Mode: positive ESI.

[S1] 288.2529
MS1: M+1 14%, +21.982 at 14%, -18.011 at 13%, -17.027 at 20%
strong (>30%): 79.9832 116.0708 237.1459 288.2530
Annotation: Composition C16H34NO3+; not identified further. Retention time: 1554 s. CE 30.

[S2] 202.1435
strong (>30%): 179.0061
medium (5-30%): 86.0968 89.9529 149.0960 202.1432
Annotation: Best ion formula, uncertain: C10H20NO3+. Some main peaks are unassigned, so the spectrum may be mixed. The spectrum may be mixed. Retention time: 1554 s. CE 30.

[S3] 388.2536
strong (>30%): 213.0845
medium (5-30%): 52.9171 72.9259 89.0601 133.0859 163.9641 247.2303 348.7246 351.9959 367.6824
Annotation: Best ion formula, uncertain: C16H38NO9+. The spectrum may be mixed. Retention time: 1556 s. CE 30.
Peaks:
133.0859 C6H13O3+
89.0601 C4H9O2+

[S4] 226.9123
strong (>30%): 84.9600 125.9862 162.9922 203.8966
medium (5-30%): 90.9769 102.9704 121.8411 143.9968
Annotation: Reads as inorganic or metal-containing ion. The spectrum may be mixed. Retention time: 1556 s. CE 30.

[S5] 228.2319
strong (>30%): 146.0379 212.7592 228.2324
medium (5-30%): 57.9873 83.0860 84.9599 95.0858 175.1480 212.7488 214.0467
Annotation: Best ion formula, uncertain: C14H30NO+. Some main peaks are unassigned, so the spectrum may be mixed. The spectrum may be mixed. Retention time: 1556 s. CE 30.

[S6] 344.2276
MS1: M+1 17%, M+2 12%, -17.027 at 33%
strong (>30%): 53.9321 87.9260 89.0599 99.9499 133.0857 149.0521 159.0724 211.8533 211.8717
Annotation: Best ion formula, uncertain: C14H34NO8+. Some main peaks are unassigned, so the spectrum may be mixed. Retention time: 1557 s. CE 30.

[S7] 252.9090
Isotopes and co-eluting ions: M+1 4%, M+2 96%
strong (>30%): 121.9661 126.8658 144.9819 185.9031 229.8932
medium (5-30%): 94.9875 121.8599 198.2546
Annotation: Reads as inorganic or metal-containing ion. Retention time: 1558 s. CE 30.

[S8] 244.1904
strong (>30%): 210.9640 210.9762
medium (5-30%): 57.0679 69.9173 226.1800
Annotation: Best ion formula, uncertain: C13H26NO3+. Some main peaks are unassigned, so the spectrum may be mixed. The spectrum may be mixed. Retention time: 1559 s. CE 30.

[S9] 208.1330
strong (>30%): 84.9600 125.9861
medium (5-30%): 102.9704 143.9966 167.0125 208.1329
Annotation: Best ion formula, uncertain: C12H18NO2+. This spectrum alone may not be enough to confirm it. Some main peaks are unassigned, so the spectrum may be mixed. The spectrum may be mixed. Retention time: 1559 s. CE 30.

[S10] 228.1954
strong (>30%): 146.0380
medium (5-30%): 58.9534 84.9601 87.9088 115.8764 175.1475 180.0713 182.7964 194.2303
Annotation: Best ion formula, uncertain: C13H26NO2+. Some main peaks are unassigned, so the spectrum may be mixed. The spectrum may be mixed. Retention time: 1561 s. CE 30.

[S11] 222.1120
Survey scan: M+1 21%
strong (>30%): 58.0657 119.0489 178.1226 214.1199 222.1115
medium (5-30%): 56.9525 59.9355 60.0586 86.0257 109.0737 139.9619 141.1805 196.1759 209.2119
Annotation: Best ion formula, uncertain: C12H16NO3+. This scan alone may not settle the call. Some main peaks are unassigned, so the spectrum may be mixed. Retention time: 1561 s. CE 30.

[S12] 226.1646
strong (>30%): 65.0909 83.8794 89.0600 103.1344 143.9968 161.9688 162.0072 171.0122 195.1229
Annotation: Best ion formula, uncertain: C9H24NO5+. This spectrum alone may not be enough to confirm it. Some main peaks are unassigned, so the spectrum may be mixed. The spectrum may be mixed. Retention time: 1561 s. CE 30.

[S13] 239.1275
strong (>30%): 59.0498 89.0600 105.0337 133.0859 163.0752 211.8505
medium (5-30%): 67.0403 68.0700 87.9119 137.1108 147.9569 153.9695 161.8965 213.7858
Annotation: Best ion formula, uncertain: C13H19O4+. This spectrum alone may not be enough to confirm it. The spectrum may be mixed. Retention time: 1561 s. CE 30.
Peaks:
163.0752 C10H11O2+
133.0859 C6H13O3+
105.0337 C7H5O+
89.0600 C4H9O2+
59.0498 C3H7O+

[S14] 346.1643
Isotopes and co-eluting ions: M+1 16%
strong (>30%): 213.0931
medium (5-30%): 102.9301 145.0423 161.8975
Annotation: Best ion formula, uncertain: C19H24NO5+. Retention time: 1562 s. CE 30.

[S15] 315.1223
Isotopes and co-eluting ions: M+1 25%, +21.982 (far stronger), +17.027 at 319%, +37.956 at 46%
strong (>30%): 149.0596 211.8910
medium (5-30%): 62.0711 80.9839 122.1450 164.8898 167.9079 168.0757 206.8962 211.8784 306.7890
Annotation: Best ion formula, uncertain: C18H19O5+. Another ion of the same compound would help confirm this. Some main peaks are unassigned, so the spectrum may be mixed. Retention time: 1562 s. CE 30.

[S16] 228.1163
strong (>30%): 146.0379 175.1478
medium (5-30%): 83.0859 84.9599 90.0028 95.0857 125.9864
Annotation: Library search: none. No formula scored well. Low-mass fragments fit 95.0857 C7H11+, 83.0859 C6H11+. The spectrum may be mixed. Retention time: 1562 s. CE 30.

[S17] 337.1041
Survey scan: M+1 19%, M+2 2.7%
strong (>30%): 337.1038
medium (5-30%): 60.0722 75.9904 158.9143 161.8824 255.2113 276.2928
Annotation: Best ion formula, uncertain: C18H18NaO5+. Another ion of the same compound would help confirm this. Retention time: 1563 s. CE 30.

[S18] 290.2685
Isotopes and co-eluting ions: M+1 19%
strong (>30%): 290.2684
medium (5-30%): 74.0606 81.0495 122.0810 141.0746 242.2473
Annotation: Best ion formula, uncertain: C16H36NO3+. Retention time: 1563 s. CE 30.
Possible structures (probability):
dodecyl-hydroxy-bis(2-hydroxyethyl)azanium, CCCCCCCCCCCC[N+](O)(CCO)CCO as [M]+, p=0.09
16-hydroxypalmitic acid, O=C(O)CCCCCCCCCCCCCCCO as [M+NH4]+, p=0.03
other, p=0.88
Peaks:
290.2684 C16H36NO3+ precursor
242.2473 C15H32NO+
122.0810 C4H12NO3+
74.0606 C3H8NO+

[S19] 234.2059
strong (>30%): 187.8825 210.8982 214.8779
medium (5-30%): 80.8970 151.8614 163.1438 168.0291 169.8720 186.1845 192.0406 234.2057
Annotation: Reads as inorganic or metal-containing ion. The spectrum may be mixed. Retention time: 1563 s. CE 30.

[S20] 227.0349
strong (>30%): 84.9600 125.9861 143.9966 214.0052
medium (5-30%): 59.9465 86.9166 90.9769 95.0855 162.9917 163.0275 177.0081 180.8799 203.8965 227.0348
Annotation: Reads as inorganic or metal-containing ion. The spectrum may be mixed. Retention time: 1563 s. CE 30.

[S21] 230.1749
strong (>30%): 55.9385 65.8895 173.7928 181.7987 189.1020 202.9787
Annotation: Best ion formula, uncertain: C12H24NO3+. The spectrum may be mixed. Retention time: 1564 s. CE 30.

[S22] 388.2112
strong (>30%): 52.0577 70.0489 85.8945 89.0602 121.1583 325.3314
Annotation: Best ion formula, uncertain: C22H30NO5+. Some main peaks are unassigned, so the spectrum may be mixed. The spectrum may be mixed. Retention time: 1564 s. CE 30.

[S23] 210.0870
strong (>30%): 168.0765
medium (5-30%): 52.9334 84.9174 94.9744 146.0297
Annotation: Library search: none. No formula scored well. Mass differences fit C2H2O to 168.0765. Low-mass fragments fit 168.0765 C7H10N3O2+. The spectrum may be mixed. Retention time: 1564 s. CE 30.

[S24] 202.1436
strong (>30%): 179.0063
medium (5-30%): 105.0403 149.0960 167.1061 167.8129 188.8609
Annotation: Best ion formula, uncertain: C10H20NO3+. This spectrum alone may not be enough to confirm it. Some main peaks are unassigned, so the spectrum may be mixed. The spectrum may be mixed. Retention time: 1565 s. CE 30.

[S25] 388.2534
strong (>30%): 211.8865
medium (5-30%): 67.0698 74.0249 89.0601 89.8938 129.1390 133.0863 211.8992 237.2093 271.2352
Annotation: Best ion formula, uncertain: C16H38NO9+. Some main peaks are unassigned, so the spectrum may be mixed. The spectrum may be mixed. Retention time: 1566 s. CE 30.

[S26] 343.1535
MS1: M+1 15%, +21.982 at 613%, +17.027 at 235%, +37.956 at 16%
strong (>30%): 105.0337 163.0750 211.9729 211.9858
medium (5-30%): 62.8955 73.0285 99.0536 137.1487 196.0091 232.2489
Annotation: Best ion formula, uncertain: C20H23O5+. Some main peaks are unassigned, so the spectrum may be mixed. Retention time: 1566 s. CE 30.

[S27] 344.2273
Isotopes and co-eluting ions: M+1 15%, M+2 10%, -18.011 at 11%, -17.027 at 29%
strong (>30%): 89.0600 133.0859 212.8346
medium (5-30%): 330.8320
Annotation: Best ion formula, uncertain: C14H34NO8+. Some main peaks are unassigned, so the spectrum may be mixed. Retention time: 1567 s. CE 30.

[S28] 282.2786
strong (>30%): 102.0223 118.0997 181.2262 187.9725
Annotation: Best ion formula, uncertain: C18H36NO+. Some main peaks are unassigned, so the spectrum may be mixed. The spectrum may be mixed. Retention time: 1567 s. CE 30.

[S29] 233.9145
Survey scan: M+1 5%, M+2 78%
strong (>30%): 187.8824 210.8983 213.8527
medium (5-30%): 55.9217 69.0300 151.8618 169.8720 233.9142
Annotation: Reads as inorganic or metal-containing ion. Retention time: 1568 s. CE 30.

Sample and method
Mass spectrometer: Thermo Q Exactive HF-X Orbitrap
Run details: method: reversed phase C30, polarity switching; run type: pooled QC; material: Blood (plasma); chromatography: Reversed phase; Thermo Accucore C30 (150 x 2.1 mm, 2.6 µm); sec fraction: QC Pool; sample source: Plasma VLDL Fraction
Project: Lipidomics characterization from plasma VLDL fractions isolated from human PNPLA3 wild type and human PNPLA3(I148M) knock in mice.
